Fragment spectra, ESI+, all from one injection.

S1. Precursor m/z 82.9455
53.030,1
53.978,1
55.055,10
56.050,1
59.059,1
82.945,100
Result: No annotation. Eluted at 20 s.

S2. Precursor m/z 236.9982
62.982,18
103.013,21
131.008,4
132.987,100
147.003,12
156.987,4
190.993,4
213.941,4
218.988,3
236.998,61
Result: Reads as inorganic or metal-containing ion. A better scan would help confirm this. Eluted at 28 s.

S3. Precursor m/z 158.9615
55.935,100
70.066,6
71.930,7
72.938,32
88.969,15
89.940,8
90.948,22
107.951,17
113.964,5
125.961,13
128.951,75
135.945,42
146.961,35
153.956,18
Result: Reads as inorganic or metal-containing ion. Eluted at 28 s.

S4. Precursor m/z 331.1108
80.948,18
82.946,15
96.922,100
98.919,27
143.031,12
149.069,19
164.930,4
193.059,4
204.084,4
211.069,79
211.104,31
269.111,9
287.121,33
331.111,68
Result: C11H20N2NaO8+; most likely C11H20N2O8 as [M+Na]+. No structure assigned. Eluted at 21 s.

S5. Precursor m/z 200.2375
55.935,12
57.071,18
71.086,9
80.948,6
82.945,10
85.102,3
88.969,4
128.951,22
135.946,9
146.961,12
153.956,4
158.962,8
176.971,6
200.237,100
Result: Ion formula probably C13H30N+. Eluted at 25 s.

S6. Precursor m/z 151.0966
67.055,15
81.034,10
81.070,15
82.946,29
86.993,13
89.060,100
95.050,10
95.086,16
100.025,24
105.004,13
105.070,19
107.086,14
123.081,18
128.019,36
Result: Tentatively Triethylene glycol, OCCOCCOCCO (C6H14O4, [M+H]+). Eluted at 20 s.

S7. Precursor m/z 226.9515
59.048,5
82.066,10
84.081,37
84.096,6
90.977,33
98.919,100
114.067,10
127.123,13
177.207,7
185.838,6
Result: Reads as inorganic or metal-containing ion. Eluted at 18 s.

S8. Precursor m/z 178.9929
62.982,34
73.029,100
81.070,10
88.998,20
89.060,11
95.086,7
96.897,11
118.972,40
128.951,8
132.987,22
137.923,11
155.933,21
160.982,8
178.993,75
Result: Neutral losses: CH2O2 to 132.987, C2H4O2 to 118.972. Eluted at 25 s.

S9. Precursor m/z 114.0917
55.019,1 [C3H3O+ loss of C3H9N]
55.055,1 [C4H7+ loss of C2H5NO]
68.050,6 [C4H6N+ loss of C2H6O]
69.070,9 [C5H9+ loss of CH3NO]
70.066,2 [C4H8N+ loss of C2H4O]
72.081,2 [C4H10N+ loss of C2H2O]
72.938,9
79.055,11 [C6H7+ loss of H2O + NH3]
86.061,2 [C4H8NO+ loss of C2H4]
86.072,1
90.948,4
96.081,8 [C6H10N+ loss of H2O]
97.065,3 [C6H9O+ loss of NH3]
114.092,100 [precursor]
Result: Tentatively Caprolactam, OC1=NCCCCC1 (C6H11NO, [M+H]+). Eluted at 22 s.
Possible structures (probability): Caprolactam, OC1=NCCCCC1 as [M+H]+ 0.68; Aminocaproic acid, NCCCCCC(=O)O as [M+H-H2O]+ 0.04; other 0.28

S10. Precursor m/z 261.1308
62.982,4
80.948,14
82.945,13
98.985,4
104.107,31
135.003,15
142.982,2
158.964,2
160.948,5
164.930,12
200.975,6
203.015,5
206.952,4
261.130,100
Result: The ion is C10H22NaO6+. This ion alone may not settle the call. Eluted at 25 s.

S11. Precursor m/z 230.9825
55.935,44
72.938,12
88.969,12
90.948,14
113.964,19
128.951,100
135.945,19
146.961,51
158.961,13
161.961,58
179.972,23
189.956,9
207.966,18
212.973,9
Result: Reads as inorganic or metal-containing ion. Eluted at 29 s.

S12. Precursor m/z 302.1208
143.032,48 [C4H8NaO4+]
182.079,100 [C7H13NNaO3+]
258.131,3
278.939,3
302.120,49 [precursor]
Result: C11H21NNaO7+; most likely C11H21NO7 as [M+Na]+. No structure assigned. A better scan would help confirm this. Eluted at 27 s.
Possible structures for C11H21NO7 [M+Na]+ (probability): CC(C)C(NC(C=O)C(O)C(O)C(O)CO)C(=O)O 0.11; N-(1-deoxy-fructopyranos-1-yl)-valine betaine, CC(C)C(NCC1(O)OCC(O)C(O)C1O)C(=O)O 0.04; other 0.85

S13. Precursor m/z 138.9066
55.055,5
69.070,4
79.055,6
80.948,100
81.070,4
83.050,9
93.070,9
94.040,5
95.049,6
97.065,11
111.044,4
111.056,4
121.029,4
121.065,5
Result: Unassigned. Eluted at 25 s.

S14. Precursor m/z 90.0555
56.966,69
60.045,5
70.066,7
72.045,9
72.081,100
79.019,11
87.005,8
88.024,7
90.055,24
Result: The ion is C3H8NO2+. Much of the strong signal is not assigned to this ion. Eluted at 25 s.

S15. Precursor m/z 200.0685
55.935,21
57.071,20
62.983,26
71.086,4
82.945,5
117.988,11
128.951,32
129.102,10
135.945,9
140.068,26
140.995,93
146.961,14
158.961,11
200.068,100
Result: The ion is C7H15KNO3+. This ion alone may not settle the call. Eluted at 18 s.

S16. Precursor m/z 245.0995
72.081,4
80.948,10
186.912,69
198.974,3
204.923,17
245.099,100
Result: Ion formula probably C9H18NaO6+. This ion alone may not settle the call. Eluted at 22 s.

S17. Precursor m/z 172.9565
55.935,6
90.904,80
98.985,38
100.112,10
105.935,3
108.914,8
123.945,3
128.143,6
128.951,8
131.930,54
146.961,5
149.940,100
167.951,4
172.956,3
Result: Reads as inorganic or metal-containing ion. Eluted at 23 s.

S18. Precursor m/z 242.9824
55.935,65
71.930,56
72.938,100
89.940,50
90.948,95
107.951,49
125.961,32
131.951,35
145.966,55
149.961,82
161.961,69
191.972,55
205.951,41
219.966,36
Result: Reads as inorganic or metal-containing ion. Eluted at 29 s.

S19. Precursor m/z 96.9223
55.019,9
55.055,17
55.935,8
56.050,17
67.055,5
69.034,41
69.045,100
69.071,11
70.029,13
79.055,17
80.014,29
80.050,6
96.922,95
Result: No annotation. Eluted at 22 s.

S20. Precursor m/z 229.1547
57.071,1 [C4H9+]
58.066,4 [C3H8N+]
60.045,4 [C2H6NO+]
60.081,6 [C3H10N+]
70.066,27 [C4H8N+]
96.081,1
114.055,3 [C5H8NO2+]
114.091,1 [C6H12NO+]
124.076,3 [C7H10NO+]
142.086,27 [C7H12NO2+ loss of C4H9NO]
170.081,1 [C8H12NO3+ loss of C3H9N]
229.154,100 [precursor]
Result: Tentatively Tmap, CC(C(=O)N1CCCC1C(=O)[O-])[N+](C)(C)C (C11H21N2O3, [M]+). Class: Carboxylic acids and derivatives. Eluted at 28 s.
Possible structures for C11H20N2O3 [M]+ (probability): Tmap, CC(C(=O)N1CCCC1C(=O)[O-])[N+](C)(C)C 0.69; other 0.31

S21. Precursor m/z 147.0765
60.082,9 [C3H10N+ loss of C2HNO3]
61.085,7
84.045,100 [C4H6NO+ loss of CH5NO2]
84.081,25
87.045,16 [C4H7O2+ loss of CH4N2O]
88.048,19
101.071,3
102.056,3
130.050,50 [C5H8NO3+ loss of NH3]
130.086,5
Result: [M+H]+ of C5H10N2O3, probably Glutamine, NC(=O)CCC(N)C(=O)O. Eluted at 21 s.
Possible structures for C5H10N2O3 [M+H]+ (probability): Glutamine, NC(=O)CCC(N)C(=O)O 0.87; other 0.13

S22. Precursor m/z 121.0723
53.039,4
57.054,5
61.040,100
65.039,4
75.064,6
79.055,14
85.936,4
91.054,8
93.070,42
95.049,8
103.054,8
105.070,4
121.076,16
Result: Ion formula probably C2H9N4O2+. Eluted at 22 s.

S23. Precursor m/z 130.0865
84.045,24 [C4H6NO+ loss of C2H6O]
84.081,100 [C5H10N+ loss of CH2O2]
97.008,4
130.086,22 [precursor]
Result: Tentatively Pipecolic acid, O=C(O)C1CCCCN1 (C6H11NO2, [M+H]+). Class: Carboxylic acids and derivatives. Eluted at 25 s.
Possible structures for C6H11NO2 [M+H]+ (probability): Pipecolic acid, O=C(O)C1CCCCN1 0.70; other 0.30

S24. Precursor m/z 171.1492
55.055,25 [C4H7+]
69.071,10 [C5H9+]
72.045,100 [C3H6NO+ loss of C6H13N]
83.086,28 [C6H11+ loss of C3H8N2O]
88.908,18
88.953,7
89.071,88 [C3H9N2O+ loss of C6H10]
95.086,5 [C7H11+ loss of C2H8N2O]
100.113,6 [C6H14N+ loss of C3H5NO]
103.039,4
107.086,5 [C8H11+ loss of CH8N2O]
129.935,10
147.945,22
171.150,97 [precursor]
Result: Tentatively 3-Cyclohexyl-1,1-dimethylurea, CN(C)C(=O)NC1CCCCC1 (C9H18N2O, [M+H]+). Eluted at 24 s.
Possible structures for C9H18N2O [M+H]+ (probability): 3-Cyclohexyl-1,1-dimethylurea, CN(C)C(=O)NC1CCCCC1 0.69; other 0.31

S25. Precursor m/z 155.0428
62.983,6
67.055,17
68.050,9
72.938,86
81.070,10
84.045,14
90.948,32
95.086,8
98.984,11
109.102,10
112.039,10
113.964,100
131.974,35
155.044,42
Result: Ion formula probably C4H8N2NaO3+. Much of the strong signal is not assigned to this ion. Eluted at 26 s.

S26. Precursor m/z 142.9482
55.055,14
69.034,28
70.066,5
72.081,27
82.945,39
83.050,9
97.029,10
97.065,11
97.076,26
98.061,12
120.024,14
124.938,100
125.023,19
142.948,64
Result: Neutral losses: H2O to 124.938. Eluted at 21 s.

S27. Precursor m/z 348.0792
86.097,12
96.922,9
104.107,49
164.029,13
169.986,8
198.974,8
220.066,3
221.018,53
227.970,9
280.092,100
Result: Small ions: 104.107 C5H14NO+, 86.097 C5H12N+. Eluted at 17 s.

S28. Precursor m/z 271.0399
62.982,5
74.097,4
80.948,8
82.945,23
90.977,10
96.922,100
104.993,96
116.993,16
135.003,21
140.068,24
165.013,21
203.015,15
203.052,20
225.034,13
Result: Reads as inorganic or metal-containing ion. A better scan would help confirm this. Eluted at 17 s.

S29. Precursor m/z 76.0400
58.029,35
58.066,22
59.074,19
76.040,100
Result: Ion formula probably C2H6NO2+. Eluted at 24 s.

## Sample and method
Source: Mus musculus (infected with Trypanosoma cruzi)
MS platform: Q Exactive
Preparation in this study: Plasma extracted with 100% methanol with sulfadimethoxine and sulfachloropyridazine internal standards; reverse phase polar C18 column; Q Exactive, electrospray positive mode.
Health: acute Chagas disease
Method: polar C18, positive mode, Q Exactive
Extract: methanol (100%)
Latitude and longitude as deposited: 35.19 N, 97.44 W
Material: blood plasma
Treatment: vehicle
Data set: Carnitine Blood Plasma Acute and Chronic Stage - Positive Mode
